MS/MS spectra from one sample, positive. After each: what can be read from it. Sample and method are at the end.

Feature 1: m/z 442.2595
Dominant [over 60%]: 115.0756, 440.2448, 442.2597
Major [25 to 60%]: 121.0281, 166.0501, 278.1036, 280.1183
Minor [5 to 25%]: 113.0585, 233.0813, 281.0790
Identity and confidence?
Tentative formulas, best first: C26H36NO5+, score 0.59. If C26H36NO5+: peaks explained: 280.1183 C14H18NO5+, 278.1036 C14H16NO5+, 233.0813 C13H13O4+, 166.0501 C8H8NO3+, 121.0281 C7H5O2+, 115.0756 C6H11O2+. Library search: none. Elutes at 7.5 min.

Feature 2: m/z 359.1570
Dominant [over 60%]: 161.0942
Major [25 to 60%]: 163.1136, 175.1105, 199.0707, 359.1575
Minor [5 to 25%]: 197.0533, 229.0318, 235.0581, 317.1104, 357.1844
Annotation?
Mass differences fit C3H6 to 317.1104. Formula: undetermined. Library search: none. Elutes at 8.8 min.

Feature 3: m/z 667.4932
Dominant [over 60%]: 345.2414
Minor [5 to 25%]: 288.0873, 346.2459
Trace [up to 5%]: 125.0572 [C5H10NaO2+], 243.1715 [C15H24NaO+], 254.1196, 327.2318, 343.2229, 347.2535, 379.1923
Which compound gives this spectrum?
Ion formula probably C40H68NaO6+. (p = 0.57). Elutes at 8.4 min.

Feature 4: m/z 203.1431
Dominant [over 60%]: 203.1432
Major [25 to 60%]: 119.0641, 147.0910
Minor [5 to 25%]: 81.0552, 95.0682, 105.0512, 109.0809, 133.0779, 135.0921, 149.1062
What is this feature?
Formula: undetermined. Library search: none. Elutes at 8.0 min.

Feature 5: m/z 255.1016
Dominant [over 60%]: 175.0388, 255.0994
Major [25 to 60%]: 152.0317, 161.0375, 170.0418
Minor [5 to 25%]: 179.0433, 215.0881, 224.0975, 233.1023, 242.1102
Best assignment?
Ion formula probably C16H15O3+. Elutes at 8.3 min.

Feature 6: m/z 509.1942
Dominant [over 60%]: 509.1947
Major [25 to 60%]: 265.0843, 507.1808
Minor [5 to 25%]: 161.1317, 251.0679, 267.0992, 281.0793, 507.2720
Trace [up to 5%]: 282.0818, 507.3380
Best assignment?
Small ions: 161.1317 C12H17+. Formula: undetermined. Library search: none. Elutes at 9.0 min.

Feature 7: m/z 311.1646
Dominant [over 60%]: 121.0291 [C7H5O2+ (C13H18O lost)]
Minor [5 to 25%]: 79.0515, 122.0318, 128.0648, 201.0570, 229.0858 [C14H13O3+ (C6H10 lost)], 241.0826, 245.0813, 311.1665
Trace [up to 5%]: 191.0408
What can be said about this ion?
C20H23O3+; most likely C20H22O3 as [M+H]+. No structure assigned. (p = 0.82). Elutes at 8.2 min.

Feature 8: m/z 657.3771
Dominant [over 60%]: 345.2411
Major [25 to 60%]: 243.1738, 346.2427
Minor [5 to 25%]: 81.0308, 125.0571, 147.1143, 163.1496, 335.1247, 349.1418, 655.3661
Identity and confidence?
Formula: undetermined. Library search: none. Elutes at 8.0 min.

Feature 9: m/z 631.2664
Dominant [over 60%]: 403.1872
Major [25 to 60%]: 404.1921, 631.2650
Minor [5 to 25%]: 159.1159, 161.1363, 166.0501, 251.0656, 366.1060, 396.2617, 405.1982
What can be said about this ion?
The ion is C38H40NaO7+. A better scan would help confirm this. Elutes at 8.8 min.

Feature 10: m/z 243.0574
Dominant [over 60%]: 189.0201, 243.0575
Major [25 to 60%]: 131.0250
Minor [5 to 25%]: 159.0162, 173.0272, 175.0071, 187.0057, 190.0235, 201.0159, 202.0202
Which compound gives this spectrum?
Probably not a sample metabolite as such: calcium adduct ion, CaC12H13NO2+. (p = 0.51). Elutes at 8.0 min.

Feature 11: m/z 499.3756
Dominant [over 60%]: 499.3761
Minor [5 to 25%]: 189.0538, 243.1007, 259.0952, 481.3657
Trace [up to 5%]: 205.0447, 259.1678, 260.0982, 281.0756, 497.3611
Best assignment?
C30H52NaO4+; most likely C30H52O4 as [M+Na]+. No structure assigned. Elutes at 8.5 min.

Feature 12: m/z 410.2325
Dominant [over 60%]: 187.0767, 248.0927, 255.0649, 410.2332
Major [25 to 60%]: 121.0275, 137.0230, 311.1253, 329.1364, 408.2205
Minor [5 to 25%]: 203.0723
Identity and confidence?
Formula: undetermined. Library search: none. Elutes at 8.9 min.

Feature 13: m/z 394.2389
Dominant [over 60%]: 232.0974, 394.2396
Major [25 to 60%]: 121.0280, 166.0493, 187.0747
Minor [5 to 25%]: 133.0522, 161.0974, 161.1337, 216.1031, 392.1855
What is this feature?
Formula: undetermined. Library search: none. Elutes at 8.6 min.

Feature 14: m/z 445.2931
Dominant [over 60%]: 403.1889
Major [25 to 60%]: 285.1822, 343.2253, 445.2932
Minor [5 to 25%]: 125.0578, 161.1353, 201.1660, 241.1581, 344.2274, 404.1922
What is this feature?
C25H42NaO5+; most likely C25H42O5 as [M+Na]+. No structure assigned. Elutes at 8.5 min.

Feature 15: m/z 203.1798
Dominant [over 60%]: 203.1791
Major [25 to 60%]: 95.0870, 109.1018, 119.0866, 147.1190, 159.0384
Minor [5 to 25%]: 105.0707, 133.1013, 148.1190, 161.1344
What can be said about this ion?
The ion is C15H23+. Elutes at 8.9 min.

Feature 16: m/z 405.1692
Dominant [over 60%]: 405.1691 [precursor]
Minor [5 to 25%]: 309.0758 [C18H13O5+ (C7H12 lost)], 349.1087 [C21H17O5+ (C4H8 lost)], 350.1097, 351.1223 [C21H19O5+ (C4H6 lost)]
Trace [up to 5%]: 177.0179 [C9H5O4+], 321.1108 [C20H17O4+ (C5H8O lost)], 334.0824 [C20H14O5+•], 335.0881, 403.2309
What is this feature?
C25H25O5+; most likely C25H24O5 as [M+H]+. No structure assigned. (p = 0.85). Elutes at 7.8 min.
Possible structures (probability): osajin, CC(C)=CCc1c2c(c3occ(-c4ccc(O)cc4)c(=O)c3c1O)C=CC(C)(C)O2 as [M+H]+ (10%) | CC(C)=CCc1c(O)c2c(c3c1OC=CC3(C)C)C(=O)c1cc(C)cc(O)c1C2=O as [M+H]+ (9%) | C=C(C)C=Cc1c(OC)c(OC)cc2oc3cc(O)c(CC=C(C)C)c(O)c3c(=O)c12 as [M+H-H2O]+ (9%) | other (72%)

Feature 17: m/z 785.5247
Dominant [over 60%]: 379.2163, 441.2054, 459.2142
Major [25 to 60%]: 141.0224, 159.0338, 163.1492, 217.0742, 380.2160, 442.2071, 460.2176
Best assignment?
Formula: undetermined. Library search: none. Elutes at 7.9 min.

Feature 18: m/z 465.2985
Dominant [over 60%]: 229.0857, 339.2892 [C21H39O3+ (C2H7O4P lost)]
Major [25 to 60%]: 449.2679 [C22H42O7P+ (CH4 lost)]
Minor [5 to 25%]: 183.0401, 187.0754 [C12H11O2+], 201.0536, 230.0891, 247.0971, 340.2940, 450.2708
Best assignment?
[M+H]+ of C23H45O7P; a weak lead is CCCCCCCCC=CCCCCCCCC(=O)OCC(O)COP(=O)(O)OCC or something close to it. Class: Glycerophospholipids. (p = 0.50). Elutes at 8.9 min.
Possible structures for C23H45O7P [M+H]+ (probability): CCCCCCCCC=CCCCCCCCC(=O)OCC(O)COP(=O)(O)OCC (14%) | CCCCCCCCC=CCCCCCCCC(=O)OCC(O)COP(=O)(OC)OC (8%) | other (78%)

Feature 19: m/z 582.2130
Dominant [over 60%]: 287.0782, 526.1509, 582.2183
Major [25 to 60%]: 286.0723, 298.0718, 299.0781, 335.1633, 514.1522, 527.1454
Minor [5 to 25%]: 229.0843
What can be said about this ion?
Mass differences fit C4H8 to 526.1509, C5H8 to 514.1522. Formula: undetermined. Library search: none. Elutes at 8.4 min.

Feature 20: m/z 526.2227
Dominant [over 60%]: 134.0594 [C8H8NO+], 284.1284 [C17H18NO3+]
Major [25 to 60%]: 526.2219 [precursor]
Minor [5 to 25%]: 109.0651 [C7H9O+], 135.0434 [C8H7O2+], 176.0712 [C10H10NO2+], 265.0832, 283.0932, 285.1319, 470.1652
Best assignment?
Ion formula probably C32H32NO6+. Another ion of the same compound would help confirm this. (p = 0.64). Elutes at 8.3 min.

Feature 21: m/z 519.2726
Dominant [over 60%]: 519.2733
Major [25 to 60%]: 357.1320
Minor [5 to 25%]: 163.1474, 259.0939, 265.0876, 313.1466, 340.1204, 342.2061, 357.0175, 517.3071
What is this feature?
Ion formula probably C30H40NaO6+. Another ion of the same compound would help confirm this. Elutes at 9.0 min.

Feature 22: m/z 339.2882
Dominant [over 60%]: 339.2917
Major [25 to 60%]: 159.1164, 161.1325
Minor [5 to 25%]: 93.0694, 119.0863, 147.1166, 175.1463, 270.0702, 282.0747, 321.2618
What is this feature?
Ion formula probably C21H39O3+. Elutes at 8.9 min.

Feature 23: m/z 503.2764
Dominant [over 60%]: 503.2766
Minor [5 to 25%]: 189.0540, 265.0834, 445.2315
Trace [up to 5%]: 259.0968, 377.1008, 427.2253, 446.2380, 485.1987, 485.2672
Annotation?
Mass differences fit H2O to 485.2672. Formula: undetermined. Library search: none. Elutes at 7.6 min.

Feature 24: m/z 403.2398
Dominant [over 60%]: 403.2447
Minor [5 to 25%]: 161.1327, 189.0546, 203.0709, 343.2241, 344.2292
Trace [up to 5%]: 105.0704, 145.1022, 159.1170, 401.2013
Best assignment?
Small ions: 161.1327 C12H17+, 159.1170 C12H15+, 105.0704 C8H9+. Formula: undetermined. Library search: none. Elutes at 7.5 min.

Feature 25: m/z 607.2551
Dominant [over 60%]: 607.2554 [precursor]
Minor [5 to 25%]: 431.1905 [C21H27N4O6+ (C14H8 lost)], 447.2155, 519.2385 [C32H31N4O3+ (C3H4O3 lost)], 547.2363 [C33H31N4O4+ (C2H4O2 lost)], 579.2609 [C34H35N4O5+ (CO lost)], 580.2631
Trace [up to 5%]: 446.2076 [C26H28N3O4+ (C9H7NO2 lost)], 520.2432, 548.2416
Best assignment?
Ion formula probably C35H35N4O6+. (p = 0.60). Elutes at 8.8 min.

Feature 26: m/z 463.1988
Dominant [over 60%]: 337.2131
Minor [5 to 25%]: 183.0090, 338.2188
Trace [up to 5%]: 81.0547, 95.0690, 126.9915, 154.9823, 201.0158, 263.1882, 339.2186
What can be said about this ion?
Formula: undetermined. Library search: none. Elutes at 8.0 min.

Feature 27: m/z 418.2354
Dominant [over 60%]: 418.2360 [precursor]
Minor [5 to 25%]: 105.0343 [C7H5O+], 145.1009 [C11H13+], 172.0348, 188.0301, 189.0561, 254.1169 [C16H16NO2+ (C9H17NaO lost)], 256.0961 [C15H14NO3+ (C10H19Na lost)], 376.2152, 401.2139
Which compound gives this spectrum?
Ion formula probably C25H33NNaO3+. Another ion of the same compound would help confirm this. (p = 0.83). Elutes at 8.3 min.

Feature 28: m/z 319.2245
Dominant [over 60%]: 319.2249 [precursor]
Major [25 to 60%]: 145.1007 [C11H13+ (C7H19NaO3 lost)]
Minor [5 to 25%]: 105.0691 [C8H9+], 131.0859 [C10H11+ (C8H21NaO3 lost)], 145.0740, 159.1182, 161.1300, 201.1655, 219.1738 [C15H23O+ (C3H9NaO2 lost)], 259.0918
Best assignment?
Ion formula probably C18H32NaO3+. (p = 0.69). Elutes at 8.7 min.

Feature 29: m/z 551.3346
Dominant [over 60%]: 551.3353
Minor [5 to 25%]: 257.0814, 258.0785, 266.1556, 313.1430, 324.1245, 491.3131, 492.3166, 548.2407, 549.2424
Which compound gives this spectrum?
C32H48NaO6+; most likely C32H48O6 as [M+Na]+. No structure assigned. Elutes at 7.5 min.

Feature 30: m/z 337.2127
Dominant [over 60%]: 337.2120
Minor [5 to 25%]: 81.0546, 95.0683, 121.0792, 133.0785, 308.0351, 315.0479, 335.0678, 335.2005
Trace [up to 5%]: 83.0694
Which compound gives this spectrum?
Formula: undetermined. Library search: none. Elutes at 8.0 min.

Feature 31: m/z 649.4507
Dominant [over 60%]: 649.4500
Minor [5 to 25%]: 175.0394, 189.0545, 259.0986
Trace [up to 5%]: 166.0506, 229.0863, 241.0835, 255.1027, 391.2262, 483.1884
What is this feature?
Ion formula probably C32H66NaO11+. Another ion of the same compound would help confirm this. Elutes at 8.3 min.

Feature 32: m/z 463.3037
Dominant [over 60%]: 361.2346 [C20H34NaO4+ (C5H10O2 lost)]
Minor [5 to 25%]: 105.0710, 145.0652 [C10H9O+], 161.1347, 337.2727, 362.2409, 403.1891, 460.2497, 461.2577, 463.3042 [precursor]
What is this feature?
Ion formula probably C25H44NaO6+. (p = 0.61). Elutes at 8.4 min.

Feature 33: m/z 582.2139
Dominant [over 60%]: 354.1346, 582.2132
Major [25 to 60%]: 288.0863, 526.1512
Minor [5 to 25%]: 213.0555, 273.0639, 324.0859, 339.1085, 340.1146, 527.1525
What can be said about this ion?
Mass differences fit C4H8 to 526.1512. Tentative formulas, best first: C22H36N3O15+, score 0.12. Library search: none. Elutes at 7.5 min.

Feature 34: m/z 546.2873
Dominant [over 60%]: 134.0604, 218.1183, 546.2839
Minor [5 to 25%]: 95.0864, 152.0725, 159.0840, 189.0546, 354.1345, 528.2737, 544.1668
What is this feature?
Mass differences fit H2O to 528.2737. Small ions: 95.0864 C7H11+. Tentative formulas, best first: C28H45NNaO6S+, score 0.28. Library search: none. Elutes at 8.4 min.

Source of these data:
Sample origin: Citrus sinensis
MS platform: maXis 4G
Preparation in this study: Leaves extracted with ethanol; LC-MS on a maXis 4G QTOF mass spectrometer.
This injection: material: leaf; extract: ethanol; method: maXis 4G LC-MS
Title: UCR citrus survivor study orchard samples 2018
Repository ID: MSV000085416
